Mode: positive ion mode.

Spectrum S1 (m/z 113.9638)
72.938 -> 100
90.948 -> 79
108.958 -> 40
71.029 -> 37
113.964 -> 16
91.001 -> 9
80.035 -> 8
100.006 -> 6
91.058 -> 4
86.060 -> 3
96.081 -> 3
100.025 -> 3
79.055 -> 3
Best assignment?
Probably not a sample metabolite as such: iron adduct ion, FeC2H4NO+. (p = 0.97). It comes off at 12.3 min.

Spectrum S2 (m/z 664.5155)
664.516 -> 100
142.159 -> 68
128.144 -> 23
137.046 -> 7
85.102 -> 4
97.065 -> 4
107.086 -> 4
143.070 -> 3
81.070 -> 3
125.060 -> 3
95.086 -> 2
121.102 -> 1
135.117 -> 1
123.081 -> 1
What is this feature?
Ranked ion formulas (unconfirmed): C39H70NO7+ (91% of fragment height). If right, neutral C39H69NO7, [M+H]+. If C39H70NO7+: fragments: 143.070 C7H11O3+, 142.159 C9H20N+, 128.144 C8H18N+, 107.086 C8H11+, 97.065 C6H9O+, 85.102 C6H13+. It comes off at 12.3 min.

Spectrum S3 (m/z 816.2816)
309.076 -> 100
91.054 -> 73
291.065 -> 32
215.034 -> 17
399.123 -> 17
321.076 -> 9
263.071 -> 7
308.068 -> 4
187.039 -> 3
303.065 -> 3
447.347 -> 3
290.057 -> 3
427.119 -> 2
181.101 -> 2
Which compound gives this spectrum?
Fragment formulas: 309.076 C18H13O5+, 291.065 C18H11O4+, 215.034 C12H7O4+, 91.054 C7H7+. Best ion formula, uncertain: C50H42NO10+. (p = 0.67). It comes off at 12.4 min.
Chance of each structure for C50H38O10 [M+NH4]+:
  0.45 O=C(Cc1ccccc1)Oc1c(OC(=O)Cc2ccccc2)c(-c2ccc(O)cc2)c(OC(=O)Cc2ccccc2)c(OC(=O)Cc2ccccc2)c1-c1ccc(O)cc1
  0.55 not listed

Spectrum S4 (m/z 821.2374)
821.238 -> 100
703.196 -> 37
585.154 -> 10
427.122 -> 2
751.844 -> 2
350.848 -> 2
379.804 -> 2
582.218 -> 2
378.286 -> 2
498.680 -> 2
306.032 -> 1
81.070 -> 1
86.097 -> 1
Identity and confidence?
C50H38NaO10+; most likely C50H38O10 as [M+Na]+. No structure assigned. (p = 0.74). It comes off at 12.4 min.
Chance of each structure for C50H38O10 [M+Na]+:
  0.39 O=C(Cc1ccccc1)Oc1c(OC(=O)Cc2ccccc2)c(-c2ccc(O)cc2)c(OC(=O)Cc2ccccc2)c(OC(=O)Cc2ccccc2)c1-c1ccc(O)cc1
  0.03 O=C(Cc1ccccc1)Oc1ccc(-c2c(O)c(OC(=O)Cc3ccccc3)c(-c3ccc(O)cc3)c(OC(=O)Cc3ccccc3)c2OC(=O)Cc2ccccc2)cc1 (in silico)
  0.58 not listed

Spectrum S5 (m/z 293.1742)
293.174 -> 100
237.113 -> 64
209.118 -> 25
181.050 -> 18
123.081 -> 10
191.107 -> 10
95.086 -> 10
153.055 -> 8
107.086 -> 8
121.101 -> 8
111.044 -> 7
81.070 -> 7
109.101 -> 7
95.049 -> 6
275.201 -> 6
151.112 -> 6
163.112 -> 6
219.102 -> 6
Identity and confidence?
Mass differences fit C4H8 to 237.113. C17H25O4+; most likely C17H24O4 as [M+H]+. No structure assigned. (p = 0.77). It comes off at 12.4 min.

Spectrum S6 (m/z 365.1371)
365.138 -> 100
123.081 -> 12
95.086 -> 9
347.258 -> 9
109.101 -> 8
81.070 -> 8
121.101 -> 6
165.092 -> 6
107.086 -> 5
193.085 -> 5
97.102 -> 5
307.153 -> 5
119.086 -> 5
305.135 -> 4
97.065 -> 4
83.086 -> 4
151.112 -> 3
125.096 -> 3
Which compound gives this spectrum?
Main product ions: 123.081 C8H11O+, 95.086 C7H11+. Best ion formula, uncertain: C20H22NaO5+. (p = 0.53). It comes off at 12.4 min.

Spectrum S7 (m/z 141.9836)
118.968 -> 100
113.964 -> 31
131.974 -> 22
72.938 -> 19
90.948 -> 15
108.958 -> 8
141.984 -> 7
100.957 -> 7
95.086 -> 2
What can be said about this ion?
Likely inorganic or metal-containing ion. (p = 0.80). It comes off at 12.5 min.

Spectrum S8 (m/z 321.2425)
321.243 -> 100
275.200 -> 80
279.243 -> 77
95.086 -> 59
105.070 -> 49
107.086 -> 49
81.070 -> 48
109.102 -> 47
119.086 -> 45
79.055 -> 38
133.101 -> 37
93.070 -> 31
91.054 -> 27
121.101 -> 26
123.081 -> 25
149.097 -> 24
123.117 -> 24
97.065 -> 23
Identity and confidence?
Mass differences fit C2H6O to 275.200. C20H33O3+; most likely C20H32O3 as [M+H]+. No structure assigned. (p = 0.85). It comes off at 12.5 min.

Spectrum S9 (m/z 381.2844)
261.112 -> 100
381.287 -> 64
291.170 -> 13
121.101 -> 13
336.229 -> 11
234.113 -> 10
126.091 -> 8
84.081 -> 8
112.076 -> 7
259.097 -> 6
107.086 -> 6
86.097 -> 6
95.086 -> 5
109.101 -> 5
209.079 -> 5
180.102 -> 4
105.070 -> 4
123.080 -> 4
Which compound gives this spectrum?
Fragments with one fitting formula: 121.101 C9H13+, 112.076 C6H10NO+, 107.086 C8H11+, 86.097 C5H12N+, 84.081 C5H10N+. It comes off at 12.6 min.

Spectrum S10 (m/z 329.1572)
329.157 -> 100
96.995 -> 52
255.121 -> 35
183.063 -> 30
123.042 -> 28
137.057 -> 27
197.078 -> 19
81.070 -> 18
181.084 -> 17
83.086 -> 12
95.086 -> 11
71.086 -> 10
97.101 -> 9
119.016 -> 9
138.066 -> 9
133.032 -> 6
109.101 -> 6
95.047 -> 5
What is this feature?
Best ion formula, uncertain: C14H26NaO7+. This ion alone may not settle the call. (p = 0.61). It comes off at 12.6 min.

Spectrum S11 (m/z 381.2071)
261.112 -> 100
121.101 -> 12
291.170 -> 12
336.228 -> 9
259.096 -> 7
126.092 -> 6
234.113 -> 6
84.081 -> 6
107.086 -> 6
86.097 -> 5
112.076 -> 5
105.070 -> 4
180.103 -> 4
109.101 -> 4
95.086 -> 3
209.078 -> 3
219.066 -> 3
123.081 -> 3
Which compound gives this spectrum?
Fragments with one fitting formula: 121.101 C9H13+, 107.086 C8H11+, 86.097 C5H12N+, 84.081 C5H10N+. It comes off at 12.6 min.

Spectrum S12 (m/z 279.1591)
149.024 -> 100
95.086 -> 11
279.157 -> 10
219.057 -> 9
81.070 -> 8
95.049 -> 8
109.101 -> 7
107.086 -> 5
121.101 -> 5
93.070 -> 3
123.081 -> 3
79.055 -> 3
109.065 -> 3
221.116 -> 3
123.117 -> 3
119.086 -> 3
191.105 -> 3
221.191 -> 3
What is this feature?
Peaks explained: 149.024 C8H5O3+, 95.086 C7H11+, 81.070 C6H9+. C16H23O4+; most likely C16H22O4 as [M+H]+. No structure assigned. Class: Benzene and substituted derivatives. (p = 0.86). It comes off at 12.6 min.
Chance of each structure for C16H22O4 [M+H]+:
  0.20 Dibutyl phthalate, CCCCOC(=O)c1ccccc1C(=O)OCCCC
  0.10 MEHP, CCCCC(CC)COC(=O)c1ccccc1C(=O)O
  0.07 Diisobutyl phthalate, CC(C)COC(=O)c1ccccc1C(=O)OCC(C)C
  0.05 Octyl hydrogen phthalate, CCCCCCCCOC(=O)c1ccccc1C(=O)O
  0.58 not listed

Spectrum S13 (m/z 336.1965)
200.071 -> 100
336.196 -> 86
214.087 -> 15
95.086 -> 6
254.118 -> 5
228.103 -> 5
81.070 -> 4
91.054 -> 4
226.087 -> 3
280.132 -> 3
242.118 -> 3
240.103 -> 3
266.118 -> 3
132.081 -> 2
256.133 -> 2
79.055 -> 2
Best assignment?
Tentatively CC=CC1Oc2c(-c3ccccc3)c[nH]c(=O)c2C2C(C)CCCC12 (C22H25NO2, [M+H]+). (p = 0.59). It comes off at 12.7 min.
Chance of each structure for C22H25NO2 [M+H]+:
  0.59 CC=CC1Oc2c(-c3ccccc3)c[nH]c(=O)c2C2C(C)CCCC12
  0.03 CC1CCCC2C=CC(C)C3(C(=O)NC=C(c4ccccc4)C3=O)C12
  0.38 not listed

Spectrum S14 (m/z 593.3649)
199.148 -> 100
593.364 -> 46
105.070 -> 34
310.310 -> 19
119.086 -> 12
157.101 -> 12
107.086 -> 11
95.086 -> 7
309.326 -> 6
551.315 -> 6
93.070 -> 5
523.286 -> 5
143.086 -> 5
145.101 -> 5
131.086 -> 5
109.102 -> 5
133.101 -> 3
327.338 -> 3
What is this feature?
Fragments with one fitting formula: 157.101 C12H13+, 119.086 C9H11+, 107.086 C8H11+, 105.070 C8H9+, 95.086 C7H11+. It comes off at 12.7 min.

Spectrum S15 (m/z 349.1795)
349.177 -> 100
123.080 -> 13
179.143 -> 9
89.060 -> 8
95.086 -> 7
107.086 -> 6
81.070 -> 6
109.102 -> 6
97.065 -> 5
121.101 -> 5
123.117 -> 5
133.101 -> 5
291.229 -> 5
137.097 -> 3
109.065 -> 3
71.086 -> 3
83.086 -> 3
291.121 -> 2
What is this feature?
Fragments with one fitting formula: 109.102 C8H13+, 107.086 C8H11+, 95.086 C7H11+, 89.060 C4H9O2+, 81.070 C6H9+. Commonly read as 89.060 (polyethylene glycol unit), though other structures fit. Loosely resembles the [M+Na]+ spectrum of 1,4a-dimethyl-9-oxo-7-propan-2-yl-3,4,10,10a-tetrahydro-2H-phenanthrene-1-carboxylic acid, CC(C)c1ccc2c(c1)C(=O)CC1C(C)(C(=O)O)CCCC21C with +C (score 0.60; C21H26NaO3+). It comes off at 12.8 min.

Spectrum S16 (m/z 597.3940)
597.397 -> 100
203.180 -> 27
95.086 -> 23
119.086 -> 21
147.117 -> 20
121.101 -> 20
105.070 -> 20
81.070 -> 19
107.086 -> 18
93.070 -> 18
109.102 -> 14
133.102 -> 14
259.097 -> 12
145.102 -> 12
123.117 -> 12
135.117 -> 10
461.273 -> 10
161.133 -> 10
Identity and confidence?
Assigned ions: 203.180 C15H23+, 147.117 C11H15+, 121.101 C9H13+, 119.086 C9H11+, 105.070 C8H9+, 95.086 C7H11+. Best ion formula, uncertain: C40H53O4+. (p = 0.78). It comes off at 12.8 min.

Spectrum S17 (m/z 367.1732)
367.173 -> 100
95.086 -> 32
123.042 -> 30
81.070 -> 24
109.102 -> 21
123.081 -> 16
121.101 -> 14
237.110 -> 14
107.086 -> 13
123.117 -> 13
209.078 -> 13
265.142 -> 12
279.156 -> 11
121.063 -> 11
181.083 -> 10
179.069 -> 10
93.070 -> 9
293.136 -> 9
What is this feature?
C17H28NaO7+; most likely C17H28O7 as [M+Na]+. No structure assigned. (p = 0.75). It comes off at 12.9 min.

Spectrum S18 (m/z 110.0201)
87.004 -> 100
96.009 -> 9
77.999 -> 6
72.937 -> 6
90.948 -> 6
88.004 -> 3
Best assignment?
Probably not a sample metabolite as such: magnesium adduct ion, MgC2H4N3O+. (p = 0.92). It comes off at 12.9 min.

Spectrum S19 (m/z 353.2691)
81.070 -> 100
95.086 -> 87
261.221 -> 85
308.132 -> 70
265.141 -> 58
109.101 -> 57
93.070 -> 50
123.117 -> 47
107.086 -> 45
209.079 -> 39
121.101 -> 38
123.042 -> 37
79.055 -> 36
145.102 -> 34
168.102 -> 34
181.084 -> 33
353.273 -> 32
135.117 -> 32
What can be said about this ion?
Fragments with one fitting formula: 123.117 C9H15+, 109.101 C8H13+, 95.086 C7H11+, 93.070 C7H9+, 81.070 C6H9+. It comes off at 13.0 min.

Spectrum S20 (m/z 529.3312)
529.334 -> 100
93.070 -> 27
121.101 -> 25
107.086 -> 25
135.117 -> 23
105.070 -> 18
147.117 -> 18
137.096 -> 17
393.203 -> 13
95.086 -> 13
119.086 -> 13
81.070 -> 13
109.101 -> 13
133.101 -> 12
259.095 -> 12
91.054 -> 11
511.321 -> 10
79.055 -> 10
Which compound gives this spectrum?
Mass differences fit H2O to 511.321. Fragments with one fitting formula: 135.117 C10H15+, 121.101 C9H13+, 107.086 C8H11+, 105.070 C8H9+, 93.070 C7H9+. It comes off at 13.0 min.

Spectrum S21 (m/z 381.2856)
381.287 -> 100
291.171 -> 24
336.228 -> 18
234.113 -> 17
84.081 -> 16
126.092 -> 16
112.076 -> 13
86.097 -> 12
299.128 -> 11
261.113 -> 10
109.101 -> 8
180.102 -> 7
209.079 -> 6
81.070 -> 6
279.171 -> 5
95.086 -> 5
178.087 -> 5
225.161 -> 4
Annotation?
Mass differences fit C2H7N to 336.228. Fragments with one fitting formula: 126.092 C7H12NO+, 112.076 C6H10NO+, 109.101 C8H13+, 86.097 C5H12N+, 84.081 C5H10N+. Commonly read as 86.097 (leucine or isoleucine immonium), 84.081 (lysine or pipecolate immonium), though other structures fit. It comes off at 13.0 min.

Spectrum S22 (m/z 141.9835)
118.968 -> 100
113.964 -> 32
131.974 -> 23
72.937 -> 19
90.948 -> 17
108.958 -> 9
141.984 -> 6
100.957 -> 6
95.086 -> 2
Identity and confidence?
Likely inorganic or metal-containing ion. (p = 0.80). It comes off at 13.1 min.

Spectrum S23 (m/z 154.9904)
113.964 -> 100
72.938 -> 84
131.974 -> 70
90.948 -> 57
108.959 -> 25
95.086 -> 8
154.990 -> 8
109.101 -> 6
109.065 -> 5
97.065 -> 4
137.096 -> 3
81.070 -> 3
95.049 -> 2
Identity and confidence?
Likely inorganic or metal-containing ion. (p = 0.80). It comes off at 13.1 min.

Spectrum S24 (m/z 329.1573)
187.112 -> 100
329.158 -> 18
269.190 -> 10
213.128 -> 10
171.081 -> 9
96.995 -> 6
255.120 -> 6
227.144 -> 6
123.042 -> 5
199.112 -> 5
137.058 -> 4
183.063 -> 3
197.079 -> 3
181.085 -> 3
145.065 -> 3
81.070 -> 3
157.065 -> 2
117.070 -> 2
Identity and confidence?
C14H26NaO7+; most likely C14H26O7 as [M+Na]+. No structure assigned. A better scan would help confirm this. (p = 0.73). It comes off at 13.1 min.

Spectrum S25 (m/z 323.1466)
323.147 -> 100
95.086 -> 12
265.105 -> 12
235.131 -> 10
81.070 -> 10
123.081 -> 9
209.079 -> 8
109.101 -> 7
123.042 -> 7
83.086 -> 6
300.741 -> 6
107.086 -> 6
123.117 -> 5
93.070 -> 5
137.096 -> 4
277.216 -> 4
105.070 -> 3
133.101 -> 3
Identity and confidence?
C15H24NaO6+; most likely C15H24O6 as [M+Na]+. No structure assigned. (p = 0.81). It comes off at 13.1 min.

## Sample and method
Species named by the depositors: Solanum lycopersicum
Mass spectrometer: Q Exactive
Study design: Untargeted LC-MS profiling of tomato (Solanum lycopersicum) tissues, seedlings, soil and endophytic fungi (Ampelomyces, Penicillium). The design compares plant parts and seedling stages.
Sample: material: soil; extract: methanol-water (1:1); method: Scherzo column, positive ESI, Q Exactive
Dataset: Tomato Endophyte Positive Mode
Tags: Tomato, Endophyte
Accession: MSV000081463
